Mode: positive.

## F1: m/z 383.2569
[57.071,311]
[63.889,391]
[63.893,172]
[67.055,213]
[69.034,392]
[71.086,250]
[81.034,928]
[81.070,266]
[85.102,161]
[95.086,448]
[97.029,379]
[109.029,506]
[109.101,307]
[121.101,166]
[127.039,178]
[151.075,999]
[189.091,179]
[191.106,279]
Fragments with one fitting formula: 127.039 C6H7O3+, 109.101 C8H13+, 109.029 C6H5O2+, 97.029 C5H5O2+, 95.086 C7H11+, 85.102 C6H13+, 81.070 C6H9+, 81.034 C5H5O+, 71.086 C5H11+, 69.034 C4H5O+, 67.055 C5H7+. No confident formula. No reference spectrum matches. RT 398 s.

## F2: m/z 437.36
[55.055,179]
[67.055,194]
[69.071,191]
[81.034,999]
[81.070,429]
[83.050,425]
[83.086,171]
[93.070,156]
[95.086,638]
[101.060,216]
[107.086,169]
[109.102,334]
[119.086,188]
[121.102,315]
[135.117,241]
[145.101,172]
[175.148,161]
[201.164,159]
Fragments with one fitting formula: 145.101 C11H13+, 119.086 C9H11+, 109.102 C8H13+, 107.086 C8H11+, 101.060 C5H9O2+, 95.086 C7H11+, 93.070 C7H9+, 83.086 C6H11+, 83.050 C5H7O+, 81.070 C6H9+, 81.034 C5H5O+. No confident formula. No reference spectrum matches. RT 403 s.

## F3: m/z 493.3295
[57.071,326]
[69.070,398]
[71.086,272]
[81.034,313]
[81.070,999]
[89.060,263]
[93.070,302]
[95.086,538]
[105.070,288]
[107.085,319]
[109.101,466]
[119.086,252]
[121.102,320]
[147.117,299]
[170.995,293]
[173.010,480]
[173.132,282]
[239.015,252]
Fragments with one fitting formula: 147.117 C11H15+, 119.086 C9H11+, 109.101 C8H13+, 107.085 C8H11+, 105.070 C8H9+, 95.086 C7H11+, 93.070 C7H9+, 81.070 C6H9+, 81.034 C5H5O+, 71.086 C5H11+, 69.070 C5H9+, 57.071 C4H9+. No confident formula. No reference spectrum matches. RT 404 s.

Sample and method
Organism: Euphorbiaceae
Acquired on: Q-Exactive Plus
Preparation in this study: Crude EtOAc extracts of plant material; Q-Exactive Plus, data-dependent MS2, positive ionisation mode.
Setting: New Caledonia
Material: plant crude extract
Extract: ethyl acetate
Method: Q-Exactive Plus, ddMS2, positive mode
Data set: New Caledonian Euphorbiaceae part1
Keywords: euphorbiaceae, new-caledonia
MassIVE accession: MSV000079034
